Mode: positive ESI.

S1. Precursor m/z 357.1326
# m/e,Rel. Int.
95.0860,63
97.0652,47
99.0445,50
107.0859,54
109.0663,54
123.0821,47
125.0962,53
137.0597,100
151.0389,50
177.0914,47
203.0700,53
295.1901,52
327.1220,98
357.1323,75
Best ion formula, uncertain: C20H21O6+. Confidence 0.69. Retention 213 s.
Peak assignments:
  95.0860: C7H11+
  97.0652: C6H9O+
  99.0445: C5H7O2+
  107.0859: C8H11+
  137.0597: C8H9O2+
  151.0389: C8H7O3+
  177.0914: C11H13O2+
  203.0700: C12H11O3+
  327.1220: C19H19O5+
  357.1323: C20H21O6+ (precursor)

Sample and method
Study organism: Bike
Mass spectrometer: Q Exactive
Preparation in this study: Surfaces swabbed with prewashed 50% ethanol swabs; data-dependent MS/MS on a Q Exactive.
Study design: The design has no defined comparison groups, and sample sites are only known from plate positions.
Setting: bike and helmet surfaces
Extract: 50% ethanol swab
Material: swab of bike, helmet or lock surface
Project: Wide MS Course Human Habitat Group 1
MassIVE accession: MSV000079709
